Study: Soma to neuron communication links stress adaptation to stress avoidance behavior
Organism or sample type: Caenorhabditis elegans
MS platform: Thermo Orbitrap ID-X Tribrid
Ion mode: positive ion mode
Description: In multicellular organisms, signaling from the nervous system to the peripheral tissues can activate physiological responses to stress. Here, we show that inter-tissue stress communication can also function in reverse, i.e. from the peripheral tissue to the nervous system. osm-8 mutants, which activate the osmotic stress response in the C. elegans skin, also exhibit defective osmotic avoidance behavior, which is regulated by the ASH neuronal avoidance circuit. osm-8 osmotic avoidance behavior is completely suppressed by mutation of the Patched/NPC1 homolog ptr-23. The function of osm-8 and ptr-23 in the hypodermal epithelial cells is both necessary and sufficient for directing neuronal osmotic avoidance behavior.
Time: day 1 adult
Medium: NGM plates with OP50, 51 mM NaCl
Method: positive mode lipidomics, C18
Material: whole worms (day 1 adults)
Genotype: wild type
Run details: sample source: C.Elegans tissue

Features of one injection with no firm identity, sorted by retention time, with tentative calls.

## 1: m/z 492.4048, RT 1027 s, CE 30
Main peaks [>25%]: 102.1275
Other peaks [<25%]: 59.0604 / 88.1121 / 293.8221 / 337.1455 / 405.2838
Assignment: Ion formula probably C30H54NO4+. The spectrum may be mixed.
Peaks: m/z 88.1121 C5H14N+; m/z 102.1275 C6H16N+

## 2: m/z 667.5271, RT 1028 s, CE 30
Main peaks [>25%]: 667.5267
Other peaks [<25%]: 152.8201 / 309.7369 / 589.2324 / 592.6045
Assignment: Ion formula C41H72NaO5+; adduct and structure open. Another ion of the same compound would help confirm this. The spectrum may be mixed.

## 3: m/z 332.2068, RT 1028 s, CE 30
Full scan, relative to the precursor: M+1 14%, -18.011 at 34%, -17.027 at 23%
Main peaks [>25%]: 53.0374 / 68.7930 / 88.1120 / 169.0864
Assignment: Ion formula probably C16H30NO6+. This scan alone may not settle the call.
Peaks: m/z 88.1120 C5H14N+; m/z 169.0864 C9H13O3+

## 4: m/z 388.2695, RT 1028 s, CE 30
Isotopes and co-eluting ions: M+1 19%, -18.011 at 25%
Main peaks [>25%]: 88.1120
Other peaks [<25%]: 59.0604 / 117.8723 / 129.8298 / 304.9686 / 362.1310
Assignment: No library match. Formula candidates: C20H38NO6+ (score 0.15, explains 34%). By mass alone: 88.1120 C5H14N+, 59.0604 C2H7N2+.

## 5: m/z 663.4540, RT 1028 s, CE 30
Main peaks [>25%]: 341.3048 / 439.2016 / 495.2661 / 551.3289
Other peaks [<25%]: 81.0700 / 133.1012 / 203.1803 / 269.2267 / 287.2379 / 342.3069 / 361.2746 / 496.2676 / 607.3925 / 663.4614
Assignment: [M+H]+ of C42H63O4P; probably Tris(2,4-di-tert-butylphenyl)phosphate, CC(C)(C)c1ccc(OP(=O)(Oc2ccc(C(C)(C)C)cc2C(C)(C)C)Oc2ccc(C(C)(C)C)cc2C(C)(C)C)c(C(C)(C)C)c1 or a near isomer. The spectrum may be mixed.
Candidates for C42H63O4P [M+H]+, with the chance of each: Tris(2,4-di-tert-butylphenyl)phosphate, CC(C)(C)c1ccc(OP(=O)(Oc2ccc(C(C)(C)C)cc2C(C)(C)C)Oc2ccc(C(C)(C)C)cc2C(C)(C)C)c(C(C)(C)C)c1 (0.50); tris(3,5-ditert-butylphenyl) phosphate, CC(C)(C)c1cc(OP(=O)(Oc2cc(C(C)(C)C)cc(C(C)(C)C)c2)Oc2cc(C(C)(C)C)cc(C(C)(C)C)c2)cc(C(C)(C)C)c1 (0.11); tris(2,5-ditert-butylphenyl) phosphate, CC(C)(C)c1ccc(C(C)(C)C)c(OP(=O)(Oc2cc(C(C)(C)C)ccc2C(C)(C)C)Oc2cc(C(C)(C)C)ccc2C(C)(C)C)c1 (0.06); not listed (0.33)
Peaks: m/z 81.0700 C6H9+; m/z 133.1012 C10H13+; m/z 269.2267 C20H29+; m/z 439.2016 C26H32O4P+; m/z 495.2661 C30H40O4P+; m/z 551.3289 C34H48O4P+

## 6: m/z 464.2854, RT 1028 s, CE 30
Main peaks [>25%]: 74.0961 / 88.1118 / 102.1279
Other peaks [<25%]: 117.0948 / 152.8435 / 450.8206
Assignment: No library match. Formula candidates: C22H42NO9+ (score 0.69, explains 65%). By mass alone: 102.1279 C6H16N+, 88.1118 C5H14N+, 74.0961 C4H12N+. The spectrum may be mixed.

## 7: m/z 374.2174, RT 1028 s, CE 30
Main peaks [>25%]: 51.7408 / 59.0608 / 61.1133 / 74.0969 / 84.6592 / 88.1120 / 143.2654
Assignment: Ion formula probably C18H32NO7+. This scan alone may not settle the call. Much of the strong signal is not assigned to this ion. The spectrum may be mixed.

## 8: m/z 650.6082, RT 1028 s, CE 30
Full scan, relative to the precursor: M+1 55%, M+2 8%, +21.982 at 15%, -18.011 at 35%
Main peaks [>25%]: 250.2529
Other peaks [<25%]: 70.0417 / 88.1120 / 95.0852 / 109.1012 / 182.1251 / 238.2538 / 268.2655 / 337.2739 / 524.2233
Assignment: C41H80NO4+; most likely C41H79NO4 as [M+H]+. No structure assigned.
Peaks: m/z 88.1120 C5H14N+; m/z 95.0852 C7H11+; m/z 109.1012 C8H13+; m/z 250.2529 C17H32N+; m/z 337.2739 C21H37O3+

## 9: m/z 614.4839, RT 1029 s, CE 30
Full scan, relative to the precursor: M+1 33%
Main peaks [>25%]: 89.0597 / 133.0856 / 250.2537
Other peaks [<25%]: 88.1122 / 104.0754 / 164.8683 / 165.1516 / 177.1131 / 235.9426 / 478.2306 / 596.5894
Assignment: Ion formula probably C31H68NO10+.
Candidates for C31H64O10 [M+NH4]+, with the chance of each: CCCCCCCCCCCCCOCCOCCOCCOCCOCCOCCOCCOCCOCCO (0.18); not listed (0.82)
Peaks: m/z 89.0597 C4H9O2+; m/z 133.0856 C6H13O3+

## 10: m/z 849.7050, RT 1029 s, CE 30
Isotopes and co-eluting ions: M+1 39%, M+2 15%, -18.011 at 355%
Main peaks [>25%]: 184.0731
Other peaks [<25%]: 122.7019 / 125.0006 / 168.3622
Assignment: Ion formula C47H98N2O8P+; adduct and structure open.
Peaks: m/z 184.0731 C5H15NO4P+

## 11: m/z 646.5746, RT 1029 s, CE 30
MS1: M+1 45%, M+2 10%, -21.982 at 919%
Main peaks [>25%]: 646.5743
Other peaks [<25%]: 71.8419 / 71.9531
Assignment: Ion formula C39H77NNaO4+; adduct and structure open. Another ion of the same compound would help confirm this.

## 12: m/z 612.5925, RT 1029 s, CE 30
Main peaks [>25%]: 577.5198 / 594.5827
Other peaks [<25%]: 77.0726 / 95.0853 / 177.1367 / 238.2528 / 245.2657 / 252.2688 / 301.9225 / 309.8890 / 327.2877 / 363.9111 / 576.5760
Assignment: Ion formula probably C38H78NO4+. This scan alone may not settle the call. The spectrum may be mixed.
Peaks: m/z 95.0853 C7H11+; m/z 238.2528 C16H32N+; m/z 252.2688 C17H34N+; m/z 594.5827 C38H76NO3+ loss of H2O

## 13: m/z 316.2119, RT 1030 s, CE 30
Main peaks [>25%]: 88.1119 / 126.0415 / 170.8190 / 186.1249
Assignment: Ion formula probably C16H30NO5+. This scan alone may not settle the call. The spectrum may be mixed.
Peaks: m/z 88.1119 C5H14N+

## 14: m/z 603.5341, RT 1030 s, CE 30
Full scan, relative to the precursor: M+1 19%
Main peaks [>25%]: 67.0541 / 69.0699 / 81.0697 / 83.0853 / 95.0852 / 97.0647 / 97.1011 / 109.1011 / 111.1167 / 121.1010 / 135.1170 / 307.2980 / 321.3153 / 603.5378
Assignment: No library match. Formula candidates: C39H71O4+ (score 0.79, explains 87%). Top candidate: [M+H]+ of C39H70O4. If C39H71O4+: assigned ions: 321.3153 C22H41O+, 135.1170 C10H15+, 121.1010 C9H13+, 111.1167 C8H15+, 109.1011 C8H13+, 97.1011 C7H13+, 97.0647 C6H9O+, 95.0852 C7H11+, 83.0853 C6H11+, 81.0697 C6H9+, 69.0699 C5H9+, 67.0541 C5H7+.

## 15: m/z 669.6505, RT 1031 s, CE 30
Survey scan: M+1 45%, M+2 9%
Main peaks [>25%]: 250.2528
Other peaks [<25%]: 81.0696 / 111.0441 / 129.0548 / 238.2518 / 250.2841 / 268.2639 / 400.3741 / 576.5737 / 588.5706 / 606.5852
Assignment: Likely the lipid Cer 41:1;O3 (C41H81NO4, [M+NH4]+).
Peaks: m/z 81.0696 C6H9+; m/z 111.0441 C6H7O2+; m/z 129.0548 C6H9O3+; m/z 238.2518 C16H32N+; m/z 250.2528 C17H32N+; m/z 268.2639 C17H34NO+; m/z 588.5706 C39H74NO2+ loss of C2H11NO2

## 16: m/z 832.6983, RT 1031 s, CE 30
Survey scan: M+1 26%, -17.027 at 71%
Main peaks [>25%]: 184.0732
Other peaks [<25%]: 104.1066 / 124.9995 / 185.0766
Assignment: Tentatively the lipid SM 42:1;O3 (C47H95N2O7P, [M+H]+). What was isolated is the M+1 isotope of that ion.

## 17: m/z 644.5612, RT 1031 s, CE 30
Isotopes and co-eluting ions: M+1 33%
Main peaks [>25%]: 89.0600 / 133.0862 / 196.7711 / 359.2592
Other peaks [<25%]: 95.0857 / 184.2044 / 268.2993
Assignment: Ion formula probably C41H74NO4+.
Peaks: m/z 95.0857 C7H11+; m/z 268.2993 C18H38N+

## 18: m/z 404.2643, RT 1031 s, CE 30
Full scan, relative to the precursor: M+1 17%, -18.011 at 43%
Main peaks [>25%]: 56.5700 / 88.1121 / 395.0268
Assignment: Ion formula probably C20H38NO7+. This scan alone may not settle the call. Much of the strong signal is not assigned to this ion.

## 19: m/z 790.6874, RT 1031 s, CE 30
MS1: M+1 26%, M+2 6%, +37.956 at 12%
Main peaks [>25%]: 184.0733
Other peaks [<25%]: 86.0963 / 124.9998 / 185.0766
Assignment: [M+H]+ of SM 40:0;O2, C45H93N2O6P. What was isolated is the M+1 isotope of that ion.

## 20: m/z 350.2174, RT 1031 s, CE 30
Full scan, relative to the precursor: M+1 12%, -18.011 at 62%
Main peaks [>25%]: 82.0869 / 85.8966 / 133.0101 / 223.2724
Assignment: Ion formula probably C16H32NO7+. Another ion of the same compound would help confirm this. Much of the strong signal is not assigned to this ion.

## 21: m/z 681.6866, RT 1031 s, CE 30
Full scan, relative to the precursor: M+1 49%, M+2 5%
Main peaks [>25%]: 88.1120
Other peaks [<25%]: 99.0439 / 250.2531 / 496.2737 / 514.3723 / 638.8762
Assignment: Tentatively the lipid Cer 43:1;O2 (C43H85NO3, [M+NH4]+). This scan alone may not settle the call.
Peaks: m/z 88.1120 C5H14N+; m/z 99.0439 C5H7O2+; m/z 250.2531 C17H32N+

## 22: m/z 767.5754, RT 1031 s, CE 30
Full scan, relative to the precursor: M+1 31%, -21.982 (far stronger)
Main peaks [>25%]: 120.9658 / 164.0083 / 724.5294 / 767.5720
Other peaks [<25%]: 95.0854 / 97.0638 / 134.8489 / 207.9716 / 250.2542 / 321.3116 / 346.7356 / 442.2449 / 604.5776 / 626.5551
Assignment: Ion formula probably C42H82NNaO7P+. What was isolated is the M+1 isotope of that ion.

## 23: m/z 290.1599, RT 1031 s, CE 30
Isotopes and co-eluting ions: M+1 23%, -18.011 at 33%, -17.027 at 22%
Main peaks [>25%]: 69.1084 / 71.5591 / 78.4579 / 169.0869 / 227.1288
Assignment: Ion formula C13H24NO6+; adduct and structure open. This scan alone may not settle the call.

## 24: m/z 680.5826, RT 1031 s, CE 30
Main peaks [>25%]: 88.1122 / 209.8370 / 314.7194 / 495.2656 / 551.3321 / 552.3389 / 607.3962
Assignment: Ion formula probably C41H78NO6+. Another ion of the same compound would help confirm this. Much of the strong signal is not assigned to this ion. The spectrum may be mixed.

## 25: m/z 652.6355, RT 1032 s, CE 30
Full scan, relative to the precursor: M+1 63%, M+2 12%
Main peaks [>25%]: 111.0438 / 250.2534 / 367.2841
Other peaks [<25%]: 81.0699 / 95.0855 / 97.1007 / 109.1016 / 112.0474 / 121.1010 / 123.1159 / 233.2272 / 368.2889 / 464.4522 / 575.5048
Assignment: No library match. No confident formula. By mass alone: 121.1010 C9H13+, 111.0438 C6H7O2+, 97.1007 C7H13+, 95.0855 C7H11+, 81.0699 C6H9+.

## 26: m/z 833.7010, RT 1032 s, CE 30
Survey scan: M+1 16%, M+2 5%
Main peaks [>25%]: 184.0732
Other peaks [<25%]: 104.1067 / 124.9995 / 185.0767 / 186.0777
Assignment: Tentatively the lipid SM 42:1;O3 (C47H95N2O7P, [M+H]+). What was isolated is the M+2 isotope of that ion.

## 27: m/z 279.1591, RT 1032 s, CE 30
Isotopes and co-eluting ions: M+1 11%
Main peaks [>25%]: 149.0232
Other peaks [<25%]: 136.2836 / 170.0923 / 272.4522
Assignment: Ion formula C16H23O4+; adduct and structure open. Class: Benzene and substituted derivatives. This scan alone may not settle the call.
Candidates for C16H22O4 [M+H]+, with the chance of each: Dibutyl phthalate, CCCCOC(=O)c1ccccc1C(=O)OCCCC (0.23); Diisobutyl phthalate, CC(C)COC(=O)c1ccccc1C(=O)OCC(C)C (0.07); Octyl hydrogen phthalate, CCCCCCCCOC(=O)c1ccccc1C(=O)O (0.05); not listed (0.65)
Peaks: m/z 149.0232 C8H5O3+

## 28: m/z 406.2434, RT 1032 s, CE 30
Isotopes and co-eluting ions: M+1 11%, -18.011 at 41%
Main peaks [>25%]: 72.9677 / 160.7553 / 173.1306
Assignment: Ion formula probably C19H36NO8+. This scan alone may not settle the call. Much of the strong signal is not assigned to this ion.

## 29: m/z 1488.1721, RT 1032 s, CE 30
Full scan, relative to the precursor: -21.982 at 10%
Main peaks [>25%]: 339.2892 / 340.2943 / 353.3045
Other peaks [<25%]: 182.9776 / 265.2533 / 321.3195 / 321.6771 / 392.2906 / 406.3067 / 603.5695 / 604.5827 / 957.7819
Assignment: Ion formula probably C84H165N2O14P2+.
Peaks: m/z 182.9776 C3H3O9+; m/z 339.2892 C21H39O3+; m/z 353.3045 C22H41O3+; m/z 406.3067 C21H45NO4P+
